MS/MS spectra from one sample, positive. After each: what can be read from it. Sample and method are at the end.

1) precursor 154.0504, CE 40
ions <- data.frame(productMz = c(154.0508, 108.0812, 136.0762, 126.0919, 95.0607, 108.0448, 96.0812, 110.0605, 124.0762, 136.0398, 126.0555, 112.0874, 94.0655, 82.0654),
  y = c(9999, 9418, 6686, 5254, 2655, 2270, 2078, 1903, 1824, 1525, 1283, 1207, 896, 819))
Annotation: Likely formula C7H7NO3 ([M+H]+, ion C7H8NO3+).

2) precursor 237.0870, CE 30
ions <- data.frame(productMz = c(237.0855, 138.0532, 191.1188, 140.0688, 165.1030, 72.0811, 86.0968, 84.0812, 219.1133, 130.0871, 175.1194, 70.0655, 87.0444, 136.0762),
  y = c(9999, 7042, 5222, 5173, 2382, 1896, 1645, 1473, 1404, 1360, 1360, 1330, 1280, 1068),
  ann = c("precursor", "C5H9NNaO2+ (loss of C4H5NO2)", NA, "C5H11NNaO2+ (loss of C4H3NO2)", NA, "C4H10N+", "C5H12N+", "C5H10N+", NA, "C6H12NO2+", NA, "C4H8N+", "C4H7O2+", "C8H10NO+"))
Annotation: Ion formula probably C9H14N2NaO4+. Estimated probability 0.84.

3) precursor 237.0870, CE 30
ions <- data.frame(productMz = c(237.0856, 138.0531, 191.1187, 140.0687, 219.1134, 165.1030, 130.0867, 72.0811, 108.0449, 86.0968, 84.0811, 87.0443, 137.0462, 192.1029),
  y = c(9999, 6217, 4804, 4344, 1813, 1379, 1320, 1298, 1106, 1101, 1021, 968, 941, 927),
  ann = c("precursor", "C5H9NNaO2+ (loss of C4H5NO2)", NA, "C5H11NNaO2+ (loss of C4H3NO2)", NA, NA, "C6H12NO2+", "C4H10N+", "C6H6NO+", "C5H12N+", "C5H10N+", "C4H7O2+", NA, NA))
Annotation: Likely formula C9H14N2O4 ([M+Na]+, ion C9H14N2NaO4+). Estimated probability 0.71.

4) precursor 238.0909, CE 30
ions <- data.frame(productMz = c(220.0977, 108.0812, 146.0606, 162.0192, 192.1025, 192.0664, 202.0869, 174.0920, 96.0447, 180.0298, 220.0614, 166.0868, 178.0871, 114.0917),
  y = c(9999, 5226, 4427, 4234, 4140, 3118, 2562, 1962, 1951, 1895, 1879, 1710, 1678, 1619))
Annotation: By mass alone: 174.0920 C11H12NO+, 146.0606 C9H8NO+, 114.0917 C6H12NO+, 108.0812 C7H10N+, 96.0447 C5H6NO+.

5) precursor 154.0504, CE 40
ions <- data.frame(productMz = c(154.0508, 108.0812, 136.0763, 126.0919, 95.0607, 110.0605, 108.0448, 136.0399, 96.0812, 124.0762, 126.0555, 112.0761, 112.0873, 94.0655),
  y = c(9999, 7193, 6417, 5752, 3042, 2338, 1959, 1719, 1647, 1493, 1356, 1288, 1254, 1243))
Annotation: Likely formula C7H7NO3 ([M+H]+, ion C7H8NO3+).

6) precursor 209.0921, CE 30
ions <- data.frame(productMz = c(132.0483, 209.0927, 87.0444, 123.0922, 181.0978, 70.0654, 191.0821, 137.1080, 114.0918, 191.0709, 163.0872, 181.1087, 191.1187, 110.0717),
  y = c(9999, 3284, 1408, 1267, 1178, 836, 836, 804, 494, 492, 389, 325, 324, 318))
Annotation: Ion formula probably C10H13N2O3+.

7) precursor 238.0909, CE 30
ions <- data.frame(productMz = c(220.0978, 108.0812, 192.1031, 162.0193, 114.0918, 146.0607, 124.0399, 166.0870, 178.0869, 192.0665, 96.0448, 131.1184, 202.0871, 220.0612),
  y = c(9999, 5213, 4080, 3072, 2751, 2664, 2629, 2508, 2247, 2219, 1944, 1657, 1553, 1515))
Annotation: By mass alone: 124.0399 C6H6NO2+, 114.0918 C6H12NO+, 108.0812 C7H10N+, 96.0448 C5H6NO+.

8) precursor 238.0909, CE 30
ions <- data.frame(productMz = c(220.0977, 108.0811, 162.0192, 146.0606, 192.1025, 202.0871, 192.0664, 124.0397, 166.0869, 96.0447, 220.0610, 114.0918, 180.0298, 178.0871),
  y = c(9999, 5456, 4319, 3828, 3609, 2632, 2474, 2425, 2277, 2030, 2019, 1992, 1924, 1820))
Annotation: By mass alone: 146.0606 C9H8NO+, 124.0397 C6H6NO2+, 114.0918 C6H12NO+, 108.0811 C7H10N+, 96.0447 C5H6NO+.

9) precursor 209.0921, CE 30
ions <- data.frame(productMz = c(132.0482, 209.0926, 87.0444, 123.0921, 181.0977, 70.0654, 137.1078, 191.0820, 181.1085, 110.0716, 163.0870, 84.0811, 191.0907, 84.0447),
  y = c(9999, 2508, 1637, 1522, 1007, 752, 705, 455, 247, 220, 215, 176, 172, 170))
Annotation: Ion formula probably C10H13N2O3+.

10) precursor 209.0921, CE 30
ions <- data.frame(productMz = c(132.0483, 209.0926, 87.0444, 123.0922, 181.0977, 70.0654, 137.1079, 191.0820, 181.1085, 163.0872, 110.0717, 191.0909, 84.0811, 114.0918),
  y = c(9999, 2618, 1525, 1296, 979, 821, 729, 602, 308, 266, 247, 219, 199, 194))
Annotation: Ion formula probably C10H13N2O3+.

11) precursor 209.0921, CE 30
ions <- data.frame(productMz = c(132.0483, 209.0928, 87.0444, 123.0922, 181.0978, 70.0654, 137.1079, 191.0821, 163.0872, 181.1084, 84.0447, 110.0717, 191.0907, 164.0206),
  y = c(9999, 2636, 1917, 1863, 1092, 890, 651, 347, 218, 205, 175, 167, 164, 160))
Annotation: Ion formula probably C10H13N2O3+. This scan alone may not settle the call.

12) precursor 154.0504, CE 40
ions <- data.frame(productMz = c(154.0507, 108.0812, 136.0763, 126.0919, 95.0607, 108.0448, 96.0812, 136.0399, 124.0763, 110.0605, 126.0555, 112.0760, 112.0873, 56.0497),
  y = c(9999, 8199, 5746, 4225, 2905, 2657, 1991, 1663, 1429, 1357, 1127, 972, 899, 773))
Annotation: Likely formula C7H7NO3 ([M+H]+, ion C7H8NO3+).

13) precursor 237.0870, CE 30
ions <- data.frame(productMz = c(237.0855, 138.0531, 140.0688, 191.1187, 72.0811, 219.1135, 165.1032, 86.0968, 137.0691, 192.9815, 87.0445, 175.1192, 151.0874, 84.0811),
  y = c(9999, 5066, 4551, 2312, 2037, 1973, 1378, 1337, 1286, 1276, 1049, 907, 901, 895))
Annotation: Precursor loses C3H2O3 to 151.0874. By mass alone: 165.1032 C9H13N2O+, 151.0874 C8H11N2O+, 87.0445 C4H7O2+, 84.0811 C5H10N+, 72.0811 C4H10N+.

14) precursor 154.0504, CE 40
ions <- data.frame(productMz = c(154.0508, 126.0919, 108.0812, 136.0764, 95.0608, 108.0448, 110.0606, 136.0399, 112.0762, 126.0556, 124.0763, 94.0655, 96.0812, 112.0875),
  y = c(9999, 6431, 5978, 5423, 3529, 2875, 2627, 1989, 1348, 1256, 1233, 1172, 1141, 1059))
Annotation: Likely formula C7H7NO3 ([M+H]+, ion C7H8NO3+).

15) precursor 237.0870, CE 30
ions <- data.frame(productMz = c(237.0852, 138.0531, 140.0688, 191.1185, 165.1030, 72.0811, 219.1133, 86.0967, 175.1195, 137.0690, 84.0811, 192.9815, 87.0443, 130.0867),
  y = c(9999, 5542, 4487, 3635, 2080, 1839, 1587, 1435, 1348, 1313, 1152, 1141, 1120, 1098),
  ann = c("precursor", "C5H9NNaO2+ (loss of C4H5NO2)", "C5H11NNaO2+ (loss of C4H3NO2)", NA, NA, "C4H10N+", NA, "C5H12N+", NA, "C5H10N2NaO+", "C5H10N+", NA, "C4H7O2+", "C6H12NO2+"))
Annotation: Ion formula probably C9H14N2NaO4+. Estimated probability 0.84.

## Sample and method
Mass spectrometer: Thermo Orbitrap Exploris 480
Run details: extract: 50% methanol, C18 solid phase extraction; clinical group: healthy control; material: feces; chromatography: Reversed phase; CORTECS UPLC T3 (50 x 2.1mm, 1.6um); condition: Control; sample source: Fecal sample
Data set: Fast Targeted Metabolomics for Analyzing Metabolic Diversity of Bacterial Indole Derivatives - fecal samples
